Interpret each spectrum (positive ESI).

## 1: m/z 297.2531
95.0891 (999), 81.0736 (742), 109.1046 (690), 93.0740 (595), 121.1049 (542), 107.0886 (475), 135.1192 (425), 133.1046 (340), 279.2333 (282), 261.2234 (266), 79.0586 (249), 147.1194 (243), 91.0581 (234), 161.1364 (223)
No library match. Formula: undetermined. Retention time: 346 s.

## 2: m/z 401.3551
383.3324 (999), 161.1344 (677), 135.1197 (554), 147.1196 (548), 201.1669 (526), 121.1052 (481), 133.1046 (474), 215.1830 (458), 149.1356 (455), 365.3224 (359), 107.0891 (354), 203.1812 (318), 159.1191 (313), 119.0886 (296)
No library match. Formula: undetermined. Retention time: 353 s.

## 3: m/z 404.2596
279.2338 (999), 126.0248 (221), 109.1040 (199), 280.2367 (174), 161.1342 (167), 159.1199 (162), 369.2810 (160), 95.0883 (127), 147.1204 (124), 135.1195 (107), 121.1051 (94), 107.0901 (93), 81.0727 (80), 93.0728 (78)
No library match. Formula: undetermined. Retention time: 359 s.

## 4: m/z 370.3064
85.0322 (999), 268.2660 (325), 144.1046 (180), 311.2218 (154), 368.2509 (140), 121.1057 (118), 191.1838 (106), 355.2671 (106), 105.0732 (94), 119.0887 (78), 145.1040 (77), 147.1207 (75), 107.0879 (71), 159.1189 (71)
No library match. Formula: undetermined. Retention time: 360 s.

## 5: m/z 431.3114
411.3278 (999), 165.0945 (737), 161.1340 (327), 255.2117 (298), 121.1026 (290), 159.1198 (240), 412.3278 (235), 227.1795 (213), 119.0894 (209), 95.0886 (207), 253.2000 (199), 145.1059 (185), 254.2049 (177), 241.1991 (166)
Composition C22H43N2O6+; not identified further. A better scan would help confirm this. Retention time: 381 s.

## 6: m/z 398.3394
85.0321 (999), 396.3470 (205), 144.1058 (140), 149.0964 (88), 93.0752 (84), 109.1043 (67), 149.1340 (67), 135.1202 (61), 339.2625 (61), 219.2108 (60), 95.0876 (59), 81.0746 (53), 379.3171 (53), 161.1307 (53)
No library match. Formula: undetermined. Retention time: 390 s.

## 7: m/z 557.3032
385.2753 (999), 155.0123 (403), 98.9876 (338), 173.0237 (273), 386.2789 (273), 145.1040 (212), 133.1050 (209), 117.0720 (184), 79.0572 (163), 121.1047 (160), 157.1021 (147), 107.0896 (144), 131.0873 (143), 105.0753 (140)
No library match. Formula: undetermined. Retention time: 396 s.

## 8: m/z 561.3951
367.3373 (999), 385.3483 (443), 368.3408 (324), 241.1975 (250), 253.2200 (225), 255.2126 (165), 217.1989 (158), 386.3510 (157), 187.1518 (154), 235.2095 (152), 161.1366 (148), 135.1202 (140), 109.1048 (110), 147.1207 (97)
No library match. Formula: undetermined. Retention time: 413 s.

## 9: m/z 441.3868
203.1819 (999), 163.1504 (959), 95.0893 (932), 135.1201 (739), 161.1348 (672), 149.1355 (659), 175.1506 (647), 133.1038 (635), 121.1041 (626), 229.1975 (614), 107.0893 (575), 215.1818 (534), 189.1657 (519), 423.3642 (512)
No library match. Formula: undetermined. Retention time: 448 s.

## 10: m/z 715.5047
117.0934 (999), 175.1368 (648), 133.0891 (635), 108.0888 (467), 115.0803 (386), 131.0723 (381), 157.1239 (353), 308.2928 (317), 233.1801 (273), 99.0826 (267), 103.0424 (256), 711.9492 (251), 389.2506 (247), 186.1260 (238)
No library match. Formula: undetermined. Retention time: 478 s.

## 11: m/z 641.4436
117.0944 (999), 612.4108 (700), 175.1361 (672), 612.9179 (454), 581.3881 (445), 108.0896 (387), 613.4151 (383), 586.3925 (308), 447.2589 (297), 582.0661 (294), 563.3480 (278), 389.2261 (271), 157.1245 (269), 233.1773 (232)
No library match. Formula: undetermined. Neutral losses: C2H4 to 613.4151. Retention time: 496 s.

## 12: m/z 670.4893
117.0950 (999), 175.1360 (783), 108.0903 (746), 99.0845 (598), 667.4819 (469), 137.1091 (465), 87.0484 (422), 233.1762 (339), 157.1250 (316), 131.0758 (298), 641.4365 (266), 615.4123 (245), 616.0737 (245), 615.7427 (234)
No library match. Formula: undetermined. Retention time: 506 s.

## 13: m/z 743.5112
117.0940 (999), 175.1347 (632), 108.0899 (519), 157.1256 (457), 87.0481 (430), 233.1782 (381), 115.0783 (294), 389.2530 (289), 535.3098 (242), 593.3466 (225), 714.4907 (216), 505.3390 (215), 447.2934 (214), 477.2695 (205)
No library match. Formula: undetermined. Retention time: 514 s.

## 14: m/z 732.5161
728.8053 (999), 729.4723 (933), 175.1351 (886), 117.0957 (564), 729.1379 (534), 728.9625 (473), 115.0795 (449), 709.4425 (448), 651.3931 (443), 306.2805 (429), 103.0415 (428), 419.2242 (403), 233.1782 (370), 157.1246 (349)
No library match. Formula: undetermined. Retention time: 516 s.

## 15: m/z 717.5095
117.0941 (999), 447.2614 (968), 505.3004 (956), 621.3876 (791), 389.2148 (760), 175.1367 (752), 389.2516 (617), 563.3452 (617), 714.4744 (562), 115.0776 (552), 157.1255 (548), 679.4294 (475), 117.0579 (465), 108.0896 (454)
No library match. Formula: undetermined. Retention time: 532 s.

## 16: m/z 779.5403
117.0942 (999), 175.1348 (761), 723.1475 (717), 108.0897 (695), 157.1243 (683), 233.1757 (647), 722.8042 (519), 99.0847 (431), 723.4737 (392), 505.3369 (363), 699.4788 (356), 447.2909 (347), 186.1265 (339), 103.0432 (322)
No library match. Formula: undetermined. Neutral losses: C4H8 to 723.4737. Retention time: 538 s.

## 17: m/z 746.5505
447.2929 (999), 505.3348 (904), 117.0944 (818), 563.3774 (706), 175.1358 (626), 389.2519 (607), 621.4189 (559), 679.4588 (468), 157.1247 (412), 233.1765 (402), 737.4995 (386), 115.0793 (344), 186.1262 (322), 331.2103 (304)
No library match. Formula: undetermined. Retention time: 563 s.

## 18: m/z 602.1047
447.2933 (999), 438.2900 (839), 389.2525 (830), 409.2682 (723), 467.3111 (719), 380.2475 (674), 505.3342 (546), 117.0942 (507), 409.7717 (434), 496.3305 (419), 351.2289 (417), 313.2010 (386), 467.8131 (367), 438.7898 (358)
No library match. Formula: undetermined. Retention time: 620 s.

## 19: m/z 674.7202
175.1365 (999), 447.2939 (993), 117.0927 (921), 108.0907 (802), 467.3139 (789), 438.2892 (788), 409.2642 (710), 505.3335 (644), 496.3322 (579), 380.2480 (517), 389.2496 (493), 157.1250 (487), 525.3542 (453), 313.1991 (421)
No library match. Formula: undetermined. Retention time: 677 s.

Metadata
Organism: Mus musculus
Mass spectrometer: impact
Preparation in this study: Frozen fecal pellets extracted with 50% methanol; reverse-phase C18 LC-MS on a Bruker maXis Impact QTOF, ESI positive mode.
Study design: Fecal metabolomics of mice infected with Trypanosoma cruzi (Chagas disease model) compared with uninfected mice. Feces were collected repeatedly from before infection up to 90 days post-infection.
Material: feces
Latitude and longitude as deposited: 32.84 N, 117.26 W
Time: day 10 post-infection
Extract: 50% methanol
Treatment: uninfected control
Infection phase: post
Health: healthy
Method: LC-MS C18 positive ESI, maXis Impact
Keywords: Chagas, fecal, Trypanosoma cruzi
MassIVE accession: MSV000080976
